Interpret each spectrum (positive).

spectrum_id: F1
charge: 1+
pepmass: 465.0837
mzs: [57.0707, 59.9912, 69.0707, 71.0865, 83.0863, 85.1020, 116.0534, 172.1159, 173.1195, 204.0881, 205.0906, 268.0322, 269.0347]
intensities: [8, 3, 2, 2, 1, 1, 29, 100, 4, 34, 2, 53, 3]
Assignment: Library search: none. Tentative formulas, best first: C15H22N4O9PS+ (score 0.10, explains 81%). Observed at 37.6 min.

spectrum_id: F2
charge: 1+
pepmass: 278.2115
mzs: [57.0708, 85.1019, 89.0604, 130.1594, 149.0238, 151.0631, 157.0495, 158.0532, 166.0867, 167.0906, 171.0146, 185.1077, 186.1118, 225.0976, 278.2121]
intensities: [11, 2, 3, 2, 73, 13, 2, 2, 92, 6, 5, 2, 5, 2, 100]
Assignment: [M+H]+ of C17H27NO2, probably 2-Ethylhexyl 4-(dimethylamino)benzoate, CCCCC(CC)COC(=O)c1ccc(N(C)C)cc1. Likely class: Benzene and substituted derivatives. Observed at 38.4 min.
Ranked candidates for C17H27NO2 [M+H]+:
- 80% 2-Ethylhexyl 4-(dimethylamino)benzoate, CCCCC(CC)COC(=O)c1ccc(N(C)C)cc1
- 8% octyl 4-(dimethylamino)benzoate, CCCCCCCCOC(=O)c1ccc(N(C)C)cc1
- 12% none of these
Peak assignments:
- 57.0708 C4H9+ (*CCCC)
- 151.0631 C8H9NO2+•
- 166.0867 C9H12NO2+ (*OC(=O)c1ccc(N(C)C)cc1)
- 278.2121 C17H28NO2+ (precursor)

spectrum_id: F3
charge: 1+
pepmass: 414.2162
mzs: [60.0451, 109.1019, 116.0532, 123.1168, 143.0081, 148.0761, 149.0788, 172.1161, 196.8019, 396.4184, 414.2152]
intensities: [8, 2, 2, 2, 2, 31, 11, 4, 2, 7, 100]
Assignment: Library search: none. Formula: undetermined. Small ions: 148.0761 C9H10NO+, 109.1019 C8H13+, 60.0451 C2H6NO+. Observed at 38.6 min.

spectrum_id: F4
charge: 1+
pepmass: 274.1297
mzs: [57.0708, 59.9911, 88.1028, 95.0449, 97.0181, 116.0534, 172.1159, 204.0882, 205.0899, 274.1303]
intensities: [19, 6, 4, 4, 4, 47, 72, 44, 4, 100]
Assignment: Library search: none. Tentative formulas, best first: C13H24NOS2+ (score 0.79, explains 60%). If right, neutral C13H23NOS2, [M+H]+. Under C13H24NOS2+: main product ions: 204.0882 C9H18NS2+, 172.1159 C9H18NS+, 116.0534 C5H10NS+, 59.9911 CH2NS+, 57.0708 C4H9+. Observed at 38.6 min.

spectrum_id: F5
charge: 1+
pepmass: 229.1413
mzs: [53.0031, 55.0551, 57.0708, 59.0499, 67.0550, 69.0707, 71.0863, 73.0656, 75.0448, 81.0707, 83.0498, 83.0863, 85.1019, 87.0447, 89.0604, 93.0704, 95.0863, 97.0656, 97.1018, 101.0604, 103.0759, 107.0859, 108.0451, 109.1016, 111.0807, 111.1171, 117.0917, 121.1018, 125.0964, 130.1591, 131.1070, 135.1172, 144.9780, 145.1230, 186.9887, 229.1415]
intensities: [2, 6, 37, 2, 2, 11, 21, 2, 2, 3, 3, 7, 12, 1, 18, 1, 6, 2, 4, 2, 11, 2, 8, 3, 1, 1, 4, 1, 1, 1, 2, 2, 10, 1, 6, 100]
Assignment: Likely formula C10H22O4 ([M+Na]+, ion C10H22NaO4+). Observed at 38.9 min.
Peak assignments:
- 53.0031 C3HO+
- 55.0551 C4H7+
- 57.0708 C4H9+
- 59.0499 C3H7O+
- 67.0550 C5H7+
- 69.0707 C5H9+
- 71.0863 C5H11+
- 73.0656 C4H9O+
- 75.0448 C3H7O2+
- 81.0707 C6H9+
- 83.0498 C5H7O+
- 83.0863 C6H11+
- 85.1019 C6H13+
- 89.0604 C4H9O2+
- 95.0863 C7H11+
- 97.0656 C6H9O+
- 97.1018 C7H13+
- 101.0604 C5H9O2+
- 103.0759 C5H11O2+
- 107.0859 C8H11+
- 109.1016 C8H13+
- 117.0917 C6H13O2+
- 131.1070 C7H15O2+ (loss of C3H7NaO2)
- 135.1172 C10H15+ (loss of H7NaO4)
- 229.1415 C10H22NaO4+ (precursor)

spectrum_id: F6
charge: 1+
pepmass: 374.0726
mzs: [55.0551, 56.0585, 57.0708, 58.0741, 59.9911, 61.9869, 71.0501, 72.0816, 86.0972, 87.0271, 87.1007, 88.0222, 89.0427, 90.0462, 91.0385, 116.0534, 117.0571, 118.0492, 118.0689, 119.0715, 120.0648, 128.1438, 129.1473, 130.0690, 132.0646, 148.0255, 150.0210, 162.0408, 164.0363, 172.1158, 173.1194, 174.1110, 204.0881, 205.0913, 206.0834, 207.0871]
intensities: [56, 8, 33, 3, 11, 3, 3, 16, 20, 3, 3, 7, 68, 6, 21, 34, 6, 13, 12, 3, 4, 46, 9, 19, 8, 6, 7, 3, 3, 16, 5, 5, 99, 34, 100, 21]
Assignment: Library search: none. Formula: undetermined. Small ions: 128.1438 C8H18N+, 86.0972 C5H12N+, 72.0816 C4H10N+. Observed at 39.2 min.

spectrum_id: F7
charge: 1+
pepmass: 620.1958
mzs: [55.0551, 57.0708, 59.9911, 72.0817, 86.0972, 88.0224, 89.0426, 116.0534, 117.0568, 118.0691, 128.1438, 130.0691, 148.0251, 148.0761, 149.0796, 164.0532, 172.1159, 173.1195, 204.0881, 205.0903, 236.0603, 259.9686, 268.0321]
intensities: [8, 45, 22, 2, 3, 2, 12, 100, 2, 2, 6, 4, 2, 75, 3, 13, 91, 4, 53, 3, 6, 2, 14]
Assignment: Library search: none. Formula: undetermined. Small ions: 148.0761 C9H10NO+, 128.1438 C8H18N+. Observed at 39.2 min.

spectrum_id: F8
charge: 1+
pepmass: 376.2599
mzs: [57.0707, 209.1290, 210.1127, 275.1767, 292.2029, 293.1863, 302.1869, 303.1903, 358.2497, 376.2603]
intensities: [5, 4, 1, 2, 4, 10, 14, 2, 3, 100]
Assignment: [M+H]+ of C21H33N3O3, probably CC(C)(C)C(=O)Nc1cc(NC(=O)C(C)(C)C)cc(NC(=O)C(C)(C)C)c1. Likely class: Benzene and substituted derivatives. Observed at 40.3 min.
Ranked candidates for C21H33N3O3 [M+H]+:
- 76% CC(C)(C)C(=O)Nc1cc(NC(=O)C(C)(C)C)cc(NC(=O)C(C)(C)C)c1
- 24% none of these
Peak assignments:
- 57.0707 C4H9+ (*C(C)(C)C)
- 209.1290 C11H17N2O2+
- 210.1127 C11H16NO3+
- 275.1767 C16H23N2O2+ (*c1cc(NC(=O)C(C)(C)C)cc(NC(=O)C(C)(C)C)c1)
- 292.2029 C16H26N3O2+ (*Nc1cc(NC(=O)C(C)(C)C)cc(NC(=O)C(C)(C)C)c1)
- 302.1869 C17H24N3O2+ (loss of C4H10O)
- 376.2603 C21H34N3O3+ (precursor)

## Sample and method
Source given for the study: environmental samples
Sample metadata: method: hydroxyl derivatization
Project: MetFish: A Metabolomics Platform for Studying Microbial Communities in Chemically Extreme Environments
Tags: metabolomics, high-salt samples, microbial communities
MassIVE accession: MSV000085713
